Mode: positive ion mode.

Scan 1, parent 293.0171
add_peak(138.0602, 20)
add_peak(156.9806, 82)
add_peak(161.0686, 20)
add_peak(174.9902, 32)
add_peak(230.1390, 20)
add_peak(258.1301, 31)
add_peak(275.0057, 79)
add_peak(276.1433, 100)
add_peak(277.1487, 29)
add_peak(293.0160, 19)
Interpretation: Mass differences fit H2O to 275.0057. No formula scored well. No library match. RT = 27 s

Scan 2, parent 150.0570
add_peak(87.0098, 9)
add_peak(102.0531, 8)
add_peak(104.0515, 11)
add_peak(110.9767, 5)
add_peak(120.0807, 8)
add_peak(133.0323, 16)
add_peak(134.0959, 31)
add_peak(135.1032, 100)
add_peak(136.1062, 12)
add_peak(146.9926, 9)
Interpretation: Ion formula probably C5H12NO2S+. This scan alone may not settle the call. RT = 23 s

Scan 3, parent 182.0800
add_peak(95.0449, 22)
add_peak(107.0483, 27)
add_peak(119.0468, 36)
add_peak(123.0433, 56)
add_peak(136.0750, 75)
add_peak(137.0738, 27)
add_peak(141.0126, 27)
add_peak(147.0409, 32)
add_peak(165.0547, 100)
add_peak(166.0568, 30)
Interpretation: Ion formula probably C9H12NO3+. Much of the strong signal is not assigned to this ion. RT = 27 s

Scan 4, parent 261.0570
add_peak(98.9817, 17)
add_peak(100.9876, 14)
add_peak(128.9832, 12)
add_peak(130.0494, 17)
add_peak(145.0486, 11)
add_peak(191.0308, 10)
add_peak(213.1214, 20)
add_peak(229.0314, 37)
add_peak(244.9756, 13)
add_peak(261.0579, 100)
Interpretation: Mass differences fit CH4O to 229.0314. No formula scored well. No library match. RT = 22 s

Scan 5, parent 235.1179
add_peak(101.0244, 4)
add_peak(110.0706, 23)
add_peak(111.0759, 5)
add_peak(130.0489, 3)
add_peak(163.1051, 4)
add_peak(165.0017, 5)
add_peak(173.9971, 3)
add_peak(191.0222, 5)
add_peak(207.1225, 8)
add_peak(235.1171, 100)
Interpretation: Ion formula C11H15N4O2+; adduct and structure open. This scan alone may not settle the call. RT = 24 s

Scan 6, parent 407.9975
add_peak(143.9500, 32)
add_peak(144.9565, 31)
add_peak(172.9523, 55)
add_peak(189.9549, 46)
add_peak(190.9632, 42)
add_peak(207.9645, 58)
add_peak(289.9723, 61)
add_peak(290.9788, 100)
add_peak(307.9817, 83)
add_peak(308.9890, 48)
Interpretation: Likely inorganic or metal-containing ion. RT = 27 s

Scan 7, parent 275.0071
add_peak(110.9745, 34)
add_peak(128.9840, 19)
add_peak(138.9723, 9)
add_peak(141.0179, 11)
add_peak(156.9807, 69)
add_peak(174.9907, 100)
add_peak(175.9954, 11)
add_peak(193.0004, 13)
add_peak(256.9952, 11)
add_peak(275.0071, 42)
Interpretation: Likely metal adduct ion. This scan alone may not settle the call. RT = 25 s

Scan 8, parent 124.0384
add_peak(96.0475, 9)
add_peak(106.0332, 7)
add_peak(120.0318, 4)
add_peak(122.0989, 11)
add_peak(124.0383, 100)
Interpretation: Ion formula probably C6H6NO2+. This scan alone may not settle the call. RT = 22 s

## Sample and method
Source given for the study: mixed oral bacterial isolates
Acquired on: maXis
Material: biofilm extract
Project: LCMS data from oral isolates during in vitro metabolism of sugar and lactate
Tags: oral bacteria
Accession: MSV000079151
